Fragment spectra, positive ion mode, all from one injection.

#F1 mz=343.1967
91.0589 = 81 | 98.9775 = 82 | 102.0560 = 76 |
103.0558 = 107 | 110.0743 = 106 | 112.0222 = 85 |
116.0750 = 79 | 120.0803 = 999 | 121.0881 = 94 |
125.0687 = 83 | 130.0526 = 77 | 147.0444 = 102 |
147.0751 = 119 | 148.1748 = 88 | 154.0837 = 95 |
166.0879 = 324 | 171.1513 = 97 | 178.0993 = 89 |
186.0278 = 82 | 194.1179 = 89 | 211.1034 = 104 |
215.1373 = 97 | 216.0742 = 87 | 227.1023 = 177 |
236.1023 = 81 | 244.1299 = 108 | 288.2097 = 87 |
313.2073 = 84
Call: Fragments with one fitting formula: 147.0751 C5H11N2O3+, 120.0803 C8H10N+, 102.0560 C4H8NO2+. Often a marker: 120.0803 (phenylalanine immonium); isomers are possible. Eluted at 55 s.

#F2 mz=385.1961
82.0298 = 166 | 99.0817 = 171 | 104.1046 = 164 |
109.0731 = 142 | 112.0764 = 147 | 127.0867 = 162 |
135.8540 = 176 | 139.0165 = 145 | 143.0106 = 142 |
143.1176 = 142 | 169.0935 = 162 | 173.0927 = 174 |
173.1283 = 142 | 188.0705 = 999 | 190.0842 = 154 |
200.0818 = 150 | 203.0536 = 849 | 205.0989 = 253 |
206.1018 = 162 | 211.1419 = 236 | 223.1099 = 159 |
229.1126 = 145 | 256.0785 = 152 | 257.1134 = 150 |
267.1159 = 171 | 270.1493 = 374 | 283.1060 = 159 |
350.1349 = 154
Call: Fragments with one fitting formula: 112.0764 C6H10NO+, 82.0298 C4H4NO+. Formula candidates: C18H29N2O7+ (score 0.15, explains 75%). Eluted at 121 s.

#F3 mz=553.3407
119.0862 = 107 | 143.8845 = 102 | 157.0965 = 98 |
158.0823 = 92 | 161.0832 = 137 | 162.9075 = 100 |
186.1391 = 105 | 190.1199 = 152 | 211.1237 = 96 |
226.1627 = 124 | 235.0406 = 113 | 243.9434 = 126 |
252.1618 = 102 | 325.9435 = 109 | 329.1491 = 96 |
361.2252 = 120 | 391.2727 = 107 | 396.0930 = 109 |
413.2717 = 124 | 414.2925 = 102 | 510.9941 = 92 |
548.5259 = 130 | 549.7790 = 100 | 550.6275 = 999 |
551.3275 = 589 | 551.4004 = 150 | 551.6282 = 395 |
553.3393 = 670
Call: Fragments with one fitting formula: 119.0862 C9H11+. Eluted at 592 s.

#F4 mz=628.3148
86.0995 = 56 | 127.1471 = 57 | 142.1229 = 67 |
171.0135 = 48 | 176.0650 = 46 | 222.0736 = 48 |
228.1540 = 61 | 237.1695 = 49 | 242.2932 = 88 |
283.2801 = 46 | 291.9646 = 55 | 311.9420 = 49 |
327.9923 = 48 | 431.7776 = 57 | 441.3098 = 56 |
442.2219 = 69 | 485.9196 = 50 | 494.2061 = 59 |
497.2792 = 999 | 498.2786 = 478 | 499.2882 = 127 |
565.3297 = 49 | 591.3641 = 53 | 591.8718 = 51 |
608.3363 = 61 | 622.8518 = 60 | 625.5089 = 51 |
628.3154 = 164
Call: Fragments with one fitting formula: 142.1229 C8H16NO+, 127.1471 C9H19+. Eluted at 592 s.

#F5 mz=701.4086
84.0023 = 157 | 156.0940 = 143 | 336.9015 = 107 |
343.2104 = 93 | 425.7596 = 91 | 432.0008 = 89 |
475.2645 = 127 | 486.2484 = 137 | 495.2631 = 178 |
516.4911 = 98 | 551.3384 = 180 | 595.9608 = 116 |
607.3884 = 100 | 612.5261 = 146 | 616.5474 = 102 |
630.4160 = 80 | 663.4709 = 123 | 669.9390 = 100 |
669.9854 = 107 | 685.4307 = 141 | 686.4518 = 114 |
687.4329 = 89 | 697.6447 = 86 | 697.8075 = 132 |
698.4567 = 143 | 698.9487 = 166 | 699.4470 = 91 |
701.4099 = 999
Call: Tentative composition C42H63KO4P+. Another ion of the same compound would help confirm this. Eluted at 781 s.

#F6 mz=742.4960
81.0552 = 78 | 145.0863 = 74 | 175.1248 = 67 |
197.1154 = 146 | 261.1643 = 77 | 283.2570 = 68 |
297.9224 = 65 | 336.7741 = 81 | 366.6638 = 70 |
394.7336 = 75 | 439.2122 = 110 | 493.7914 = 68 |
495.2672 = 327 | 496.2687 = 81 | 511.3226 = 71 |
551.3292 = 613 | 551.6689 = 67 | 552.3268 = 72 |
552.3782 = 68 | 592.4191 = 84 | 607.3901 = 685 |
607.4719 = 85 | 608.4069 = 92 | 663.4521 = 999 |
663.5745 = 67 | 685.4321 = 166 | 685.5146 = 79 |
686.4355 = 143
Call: Losses from the precursor: C4H8 to 686.4355. Formula candidates: C40H73NO9P+ (score 0.10, explains 90%). Eluted at 786 s.

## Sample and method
Study organism: Homo sapiens
MS platform: maXis
Preparation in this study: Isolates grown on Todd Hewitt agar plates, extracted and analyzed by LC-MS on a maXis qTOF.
Medium: Todd Hewitt agar
Material: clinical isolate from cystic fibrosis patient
Project: CF Strains Todd Hewitt Agar
MassIVE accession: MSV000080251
